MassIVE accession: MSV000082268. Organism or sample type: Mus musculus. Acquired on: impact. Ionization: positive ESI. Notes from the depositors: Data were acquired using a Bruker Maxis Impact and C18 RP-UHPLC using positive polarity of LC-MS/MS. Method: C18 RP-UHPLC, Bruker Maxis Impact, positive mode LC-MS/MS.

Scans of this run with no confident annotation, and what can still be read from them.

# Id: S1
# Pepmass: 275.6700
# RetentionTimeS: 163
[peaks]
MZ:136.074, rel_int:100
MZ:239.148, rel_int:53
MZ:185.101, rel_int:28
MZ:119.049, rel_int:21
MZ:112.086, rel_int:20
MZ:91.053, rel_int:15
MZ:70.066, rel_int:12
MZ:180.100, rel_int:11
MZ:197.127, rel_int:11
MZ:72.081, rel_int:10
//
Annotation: Low-mass fragments fit 72.081 C4H10N+. Formula: undetermined. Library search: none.

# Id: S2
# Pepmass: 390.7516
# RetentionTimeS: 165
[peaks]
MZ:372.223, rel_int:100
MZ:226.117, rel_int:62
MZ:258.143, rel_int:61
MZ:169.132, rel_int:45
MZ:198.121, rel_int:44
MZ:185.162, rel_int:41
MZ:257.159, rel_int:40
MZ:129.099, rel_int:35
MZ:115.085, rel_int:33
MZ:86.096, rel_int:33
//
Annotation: Low-mass fragments fit 115.085 C5H11N2O+, 86.096 C5H12N+. Formula: undetermined. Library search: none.

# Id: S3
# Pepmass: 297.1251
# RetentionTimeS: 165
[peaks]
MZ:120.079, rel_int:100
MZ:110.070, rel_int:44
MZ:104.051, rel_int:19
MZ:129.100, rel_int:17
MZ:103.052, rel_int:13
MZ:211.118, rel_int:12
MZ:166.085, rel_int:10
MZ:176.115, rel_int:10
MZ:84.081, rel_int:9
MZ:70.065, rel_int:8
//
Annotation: Tentatively H-Met-Phe-OH, CSCCC(N)C(=O)NC(Cc1ccccc1)C(=O)O or a related isomer (C14H20N2O3S, [M+H]+). Class: Carboxylic acids and derivatives.
Possible structures for C14H20N2O3S [M+H]+ (probability): H-Met-Phe-OH, CSCCC(N)C(=O)NC(Cc1ccccc1)C(=O)O 0.58; other 0.42

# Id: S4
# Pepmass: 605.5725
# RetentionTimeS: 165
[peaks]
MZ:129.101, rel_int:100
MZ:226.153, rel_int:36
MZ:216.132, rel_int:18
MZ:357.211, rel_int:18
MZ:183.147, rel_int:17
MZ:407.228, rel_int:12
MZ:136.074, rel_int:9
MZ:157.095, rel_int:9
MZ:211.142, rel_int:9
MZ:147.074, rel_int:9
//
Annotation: Low-mass fragments fit 147.074 C5H11N2O3+. Formula: undetermined. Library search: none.

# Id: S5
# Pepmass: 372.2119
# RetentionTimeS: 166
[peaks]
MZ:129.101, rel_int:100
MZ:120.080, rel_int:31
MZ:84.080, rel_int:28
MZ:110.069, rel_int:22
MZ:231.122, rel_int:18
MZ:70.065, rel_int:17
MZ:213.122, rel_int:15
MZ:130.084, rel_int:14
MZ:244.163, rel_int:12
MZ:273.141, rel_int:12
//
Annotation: Ion C17H30N3O6+, likely [M+H]+ of C17H29N3O6; structure open.

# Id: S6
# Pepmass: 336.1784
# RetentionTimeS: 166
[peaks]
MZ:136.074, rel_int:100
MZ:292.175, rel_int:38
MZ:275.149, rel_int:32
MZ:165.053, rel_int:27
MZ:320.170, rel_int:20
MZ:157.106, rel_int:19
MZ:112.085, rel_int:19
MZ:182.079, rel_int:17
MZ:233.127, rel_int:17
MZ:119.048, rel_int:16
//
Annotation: Ion C18H26NO5+, likely [M+H]+ of C18H25NO5; structure open.

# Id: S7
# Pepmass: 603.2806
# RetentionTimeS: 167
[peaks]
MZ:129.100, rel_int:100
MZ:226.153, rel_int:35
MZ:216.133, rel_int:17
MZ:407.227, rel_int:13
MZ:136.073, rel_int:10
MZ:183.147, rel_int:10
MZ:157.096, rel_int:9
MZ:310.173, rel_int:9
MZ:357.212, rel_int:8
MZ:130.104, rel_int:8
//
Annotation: Ion C25H43N6O9S+, likely [M+H]+ of C25H42N6O9S; structure open. This scan alone may not settle the call.

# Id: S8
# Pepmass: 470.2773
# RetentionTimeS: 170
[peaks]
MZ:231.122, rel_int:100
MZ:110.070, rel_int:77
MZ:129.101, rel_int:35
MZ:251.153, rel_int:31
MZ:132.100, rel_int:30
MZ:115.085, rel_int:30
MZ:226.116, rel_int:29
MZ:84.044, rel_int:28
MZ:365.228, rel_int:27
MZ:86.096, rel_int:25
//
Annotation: Low-mass fragments fit 115.085 C5H11N2O+, 86.096 C5H12N+, 84.044 C4H6NO+. Formula: undetermined. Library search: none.

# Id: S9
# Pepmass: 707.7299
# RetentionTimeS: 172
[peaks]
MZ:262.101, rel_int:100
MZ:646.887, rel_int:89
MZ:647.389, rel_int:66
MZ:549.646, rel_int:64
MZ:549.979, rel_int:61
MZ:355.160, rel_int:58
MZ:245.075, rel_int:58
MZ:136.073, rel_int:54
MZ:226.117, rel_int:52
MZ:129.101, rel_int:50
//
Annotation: Formula: undetermined. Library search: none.

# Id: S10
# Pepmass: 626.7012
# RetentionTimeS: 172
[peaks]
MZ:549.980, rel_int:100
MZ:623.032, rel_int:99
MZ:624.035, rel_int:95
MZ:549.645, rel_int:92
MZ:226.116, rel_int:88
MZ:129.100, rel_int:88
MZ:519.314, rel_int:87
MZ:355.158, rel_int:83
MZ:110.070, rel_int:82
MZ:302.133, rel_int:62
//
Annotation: Formula: undetermined. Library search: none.

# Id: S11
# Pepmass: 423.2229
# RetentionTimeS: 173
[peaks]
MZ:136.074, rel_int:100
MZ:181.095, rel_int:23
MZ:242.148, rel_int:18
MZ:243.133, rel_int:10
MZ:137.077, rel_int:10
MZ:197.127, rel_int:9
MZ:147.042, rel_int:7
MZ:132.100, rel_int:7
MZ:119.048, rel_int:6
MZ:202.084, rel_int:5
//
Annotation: Best ion formula, uncertain: C20H31N4O6+. This scan alone may not settle the call.
Possible structures for C20H30N4O6 [M+H]+ (probability): NCCCCN(CCCN)C(=O)C(Cc1ccc(O)cc1)NC(=O)C1OC1C(=O)O 0.10; Tyr-Gln-Leu, CC(C)CC(NC(=O)C(CCC(N)=O)NC(=O)C(N)Cc1ccc(O)cc1)C(=O)O 0.07; Gln-Tyr-Ile, CCC(C)C(NC(=O)C(Cc1ccc(O)cc1)NC(=O)C(N)CCC(N)=O)C(=O)O 0.03; other 0.80

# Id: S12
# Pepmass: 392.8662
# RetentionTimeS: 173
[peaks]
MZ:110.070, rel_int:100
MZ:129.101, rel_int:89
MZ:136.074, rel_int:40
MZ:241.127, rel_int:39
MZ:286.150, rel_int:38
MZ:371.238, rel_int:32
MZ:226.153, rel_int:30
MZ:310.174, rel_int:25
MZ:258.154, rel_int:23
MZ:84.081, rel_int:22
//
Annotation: Low-mass fragments fit 84.081 C5H10N+. Formula: undetermined. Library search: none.

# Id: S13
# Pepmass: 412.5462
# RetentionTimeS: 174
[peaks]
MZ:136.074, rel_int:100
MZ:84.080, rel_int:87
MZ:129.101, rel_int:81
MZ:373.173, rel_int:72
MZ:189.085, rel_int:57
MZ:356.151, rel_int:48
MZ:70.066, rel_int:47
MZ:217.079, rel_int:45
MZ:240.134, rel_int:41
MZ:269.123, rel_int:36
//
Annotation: Low-mass fragments fit 84.080 C5H10N+. Formula: undetermined. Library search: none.

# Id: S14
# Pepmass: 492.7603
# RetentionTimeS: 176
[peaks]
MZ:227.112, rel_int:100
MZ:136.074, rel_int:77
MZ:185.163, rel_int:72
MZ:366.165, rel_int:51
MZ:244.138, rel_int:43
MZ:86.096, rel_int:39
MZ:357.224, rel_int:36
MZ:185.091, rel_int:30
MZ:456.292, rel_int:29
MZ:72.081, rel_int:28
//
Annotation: Low-mass fragments fit 86.096 C5H12N+, 72.081 C4H10N+. Formula: undetermined. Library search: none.

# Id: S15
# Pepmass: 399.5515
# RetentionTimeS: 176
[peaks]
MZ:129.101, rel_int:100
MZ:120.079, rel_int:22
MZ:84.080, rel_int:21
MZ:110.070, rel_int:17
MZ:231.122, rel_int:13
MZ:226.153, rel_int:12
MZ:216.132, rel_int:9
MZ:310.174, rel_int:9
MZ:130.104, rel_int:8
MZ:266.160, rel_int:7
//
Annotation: Low-mass fragments fit 120.079 C8H10N+, 84.080 C5H10N+. Formula: undetermined. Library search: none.

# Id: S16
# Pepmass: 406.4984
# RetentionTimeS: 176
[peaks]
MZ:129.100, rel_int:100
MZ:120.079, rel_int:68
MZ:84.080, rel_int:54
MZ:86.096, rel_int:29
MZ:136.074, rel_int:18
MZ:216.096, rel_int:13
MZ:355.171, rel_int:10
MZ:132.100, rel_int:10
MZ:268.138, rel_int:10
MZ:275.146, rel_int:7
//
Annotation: Low-mass fragments fit 120.079 C8H10N+, 86.096 C5H12N+, 84.080 C5H10N+. Formula: undetermined. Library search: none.

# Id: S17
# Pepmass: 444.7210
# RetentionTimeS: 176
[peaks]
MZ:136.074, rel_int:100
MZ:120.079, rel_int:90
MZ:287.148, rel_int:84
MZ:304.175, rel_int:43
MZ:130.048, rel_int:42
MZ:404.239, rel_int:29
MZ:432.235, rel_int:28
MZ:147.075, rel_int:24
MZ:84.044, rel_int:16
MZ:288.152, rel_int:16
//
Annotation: Low-mass fragments fit 120.079 C8H10N+, 84.044 C4H6NO+. Formula: undetermined. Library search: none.

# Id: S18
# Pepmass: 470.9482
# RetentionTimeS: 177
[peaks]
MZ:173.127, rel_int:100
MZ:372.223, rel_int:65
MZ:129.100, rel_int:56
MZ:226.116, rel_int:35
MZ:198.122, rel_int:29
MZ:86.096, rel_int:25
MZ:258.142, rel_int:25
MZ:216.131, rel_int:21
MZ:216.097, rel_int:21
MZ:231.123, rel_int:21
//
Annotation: Low-mass fragments fit 86.096 C5H12N+. Formula: undetermined. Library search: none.

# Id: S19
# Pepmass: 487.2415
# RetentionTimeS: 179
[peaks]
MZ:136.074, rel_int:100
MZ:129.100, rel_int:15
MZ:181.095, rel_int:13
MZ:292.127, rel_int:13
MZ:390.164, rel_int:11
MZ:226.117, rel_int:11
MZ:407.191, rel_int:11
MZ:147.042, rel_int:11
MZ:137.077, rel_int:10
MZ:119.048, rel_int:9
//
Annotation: Tentative formulas, best first: C26H35N2O7+ (95% of fragment height). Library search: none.

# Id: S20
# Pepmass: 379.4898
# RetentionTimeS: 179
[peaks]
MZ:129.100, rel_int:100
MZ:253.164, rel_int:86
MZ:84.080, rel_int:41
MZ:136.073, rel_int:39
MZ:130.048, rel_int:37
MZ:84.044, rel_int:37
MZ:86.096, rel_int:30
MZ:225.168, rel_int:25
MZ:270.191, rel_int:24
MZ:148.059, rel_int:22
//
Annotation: Low-mass fragments fit 130.048 C5H8NO3+, 84.080 C5H10N+, 84.044 C4H6NO+. Formula: undetermined. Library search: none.

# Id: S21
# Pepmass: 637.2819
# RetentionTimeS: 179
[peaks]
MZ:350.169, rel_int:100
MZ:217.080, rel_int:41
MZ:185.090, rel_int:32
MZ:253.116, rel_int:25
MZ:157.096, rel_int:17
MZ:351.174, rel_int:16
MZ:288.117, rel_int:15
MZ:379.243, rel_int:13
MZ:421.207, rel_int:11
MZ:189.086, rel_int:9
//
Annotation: Ion C28H41N6O11+, likely [M+H]+ of C28H40N6O11; structure open. Class: Polypeptides. This scan alone may not settle the call.

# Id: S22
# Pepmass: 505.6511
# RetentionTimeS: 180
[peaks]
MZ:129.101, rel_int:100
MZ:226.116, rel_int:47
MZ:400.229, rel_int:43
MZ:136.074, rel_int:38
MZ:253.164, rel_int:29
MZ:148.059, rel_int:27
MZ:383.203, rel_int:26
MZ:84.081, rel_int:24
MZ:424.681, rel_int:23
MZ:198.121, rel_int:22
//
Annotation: Low-mass fragments fit 84.081 C5H10N+. Formula: undetermined. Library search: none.

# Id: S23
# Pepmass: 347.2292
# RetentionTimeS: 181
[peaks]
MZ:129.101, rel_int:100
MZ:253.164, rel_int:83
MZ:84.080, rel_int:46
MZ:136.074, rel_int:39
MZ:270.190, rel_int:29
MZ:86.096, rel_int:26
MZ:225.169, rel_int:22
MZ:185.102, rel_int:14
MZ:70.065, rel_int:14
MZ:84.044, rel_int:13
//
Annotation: Low-mass fragments fit 86.096 C5H12N+, 84.080 C5H10N+, 70.065 C4H8N+. Tentative formulas, best first: C20H31N2O3+ (97% of fragment height). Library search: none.

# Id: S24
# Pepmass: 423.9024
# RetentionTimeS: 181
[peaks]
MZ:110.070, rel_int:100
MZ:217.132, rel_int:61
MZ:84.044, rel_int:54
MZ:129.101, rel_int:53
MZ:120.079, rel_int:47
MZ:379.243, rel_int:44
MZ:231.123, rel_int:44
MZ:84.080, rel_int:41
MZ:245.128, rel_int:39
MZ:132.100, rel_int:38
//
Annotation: Low-mass fragments fit 84.080 C5H10N+, 84.044 C4H6NO+. Formula: undetermined. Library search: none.

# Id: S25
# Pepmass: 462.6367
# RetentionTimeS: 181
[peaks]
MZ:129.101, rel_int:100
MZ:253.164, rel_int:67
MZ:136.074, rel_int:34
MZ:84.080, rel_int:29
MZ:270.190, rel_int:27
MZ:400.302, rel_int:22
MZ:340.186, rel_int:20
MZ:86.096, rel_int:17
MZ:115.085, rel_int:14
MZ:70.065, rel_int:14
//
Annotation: Low-mass fragments fit 115.085 C5H11N2O+, 86.096 C5H12N+, 84.080 C5H10N+. Formula: undetermined. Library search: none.

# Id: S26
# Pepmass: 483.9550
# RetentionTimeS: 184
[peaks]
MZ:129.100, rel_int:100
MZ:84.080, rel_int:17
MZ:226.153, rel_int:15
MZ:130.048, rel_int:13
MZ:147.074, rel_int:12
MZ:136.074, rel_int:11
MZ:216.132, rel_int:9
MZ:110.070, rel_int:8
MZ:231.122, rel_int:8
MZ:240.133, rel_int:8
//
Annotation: Low-mass fragments fit 147.074 C5H11N2O3+, 84.080 C5H10N+. Formula: undetermined. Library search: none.

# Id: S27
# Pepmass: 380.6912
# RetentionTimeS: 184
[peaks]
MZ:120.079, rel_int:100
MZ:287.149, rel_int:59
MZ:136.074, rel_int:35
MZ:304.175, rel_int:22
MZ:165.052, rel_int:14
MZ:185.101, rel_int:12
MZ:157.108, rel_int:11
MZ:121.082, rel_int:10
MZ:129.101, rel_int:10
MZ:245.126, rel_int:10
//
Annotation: Low-mass fragments fit 120.079 C8H10N+. Formula: undetermined. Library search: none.

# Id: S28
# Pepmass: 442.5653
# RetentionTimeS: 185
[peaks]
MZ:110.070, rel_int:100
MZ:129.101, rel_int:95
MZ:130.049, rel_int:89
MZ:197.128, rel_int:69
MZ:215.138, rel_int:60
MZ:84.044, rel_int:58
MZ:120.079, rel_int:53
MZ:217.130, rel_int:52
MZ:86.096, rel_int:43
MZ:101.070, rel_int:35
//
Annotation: Low-mass fragments fit 130.049 C5H8NO3+, 120.079 C8H10N+, 84.044 C4H6NO+. Formula: undetermined. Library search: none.

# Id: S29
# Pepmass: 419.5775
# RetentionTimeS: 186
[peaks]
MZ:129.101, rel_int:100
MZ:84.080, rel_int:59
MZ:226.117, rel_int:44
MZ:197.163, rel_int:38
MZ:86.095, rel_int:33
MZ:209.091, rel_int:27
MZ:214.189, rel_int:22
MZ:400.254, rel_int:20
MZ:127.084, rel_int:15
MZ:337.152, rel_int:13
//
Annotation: Low-mass fragments fit 86.095 C5H12N+, 84.080 C5H10N+. Formula: undetermined. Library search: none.

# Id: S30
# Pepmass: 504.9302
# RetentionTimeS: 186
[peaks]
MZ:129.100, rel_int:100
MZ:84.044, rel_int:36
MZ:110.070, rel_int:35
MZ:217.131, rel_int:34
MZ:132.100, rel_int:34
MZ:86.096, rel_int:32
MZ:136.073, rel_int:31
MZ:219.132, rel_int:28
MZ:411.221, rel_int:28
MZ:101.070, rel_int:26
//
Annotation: Low-mass fragments fit 101.070 C4H9N2O+, 86.096 C5H12N+, 84.044 C4H6NO+. Formula: undetermined. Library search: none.

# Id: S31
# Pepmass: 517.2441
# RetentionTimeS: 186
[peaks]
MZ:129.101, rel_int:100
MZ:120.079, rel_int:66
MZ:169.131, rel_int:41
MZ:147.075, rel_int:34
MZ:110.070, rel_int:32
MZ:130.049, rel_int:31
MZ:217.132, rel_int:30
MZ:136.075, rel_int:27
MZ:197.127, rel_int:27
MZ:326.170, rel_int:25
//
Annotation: Low-mass fragments fit 130.049 C5H8NO3+. Formula: undetermined. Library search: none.

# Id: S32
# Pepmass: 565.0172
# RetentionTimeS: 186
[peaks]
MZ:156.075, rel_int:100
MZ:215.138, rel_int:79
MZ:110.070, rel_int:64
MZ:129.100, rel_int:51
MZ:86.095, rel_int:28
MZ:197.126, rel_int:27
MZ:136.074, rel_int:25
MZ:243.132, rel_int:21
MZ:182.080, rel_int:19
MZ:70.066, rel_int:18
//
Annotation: Low-mass fragments fit 86.095 C5H12N+, 70.066 C4H8N+. Formula: undetermined. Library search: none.

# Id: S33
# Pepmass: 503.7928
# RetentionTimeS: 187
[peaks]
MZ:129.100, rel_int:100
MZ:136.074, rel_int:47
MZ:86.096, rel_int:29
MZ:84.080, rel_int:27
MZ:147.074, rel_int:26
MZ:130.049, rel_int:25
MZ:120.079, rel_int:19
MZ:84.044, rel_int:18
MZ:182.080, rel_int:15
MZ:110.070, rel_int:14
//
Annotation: Low-mass fragments fit 147.074 C5H11N2O3+, 86.096 C5H12N+, 84.080 C5H10N+. Formula: undetermined. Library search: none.

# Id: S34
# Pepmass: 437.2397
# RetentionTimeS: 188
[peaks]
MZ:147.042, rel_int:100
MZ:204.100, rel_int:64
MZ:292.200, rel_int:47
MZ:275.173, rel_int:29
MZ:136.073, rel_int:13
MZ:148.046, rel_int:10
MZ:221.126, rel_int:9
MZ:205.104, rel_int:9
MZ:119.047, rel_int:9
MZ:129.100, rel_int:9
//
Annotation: Ion C21H33N4O6+, likely [M+H]+ of C21H32N4O6; structure open. This scan alone may not settle the call.
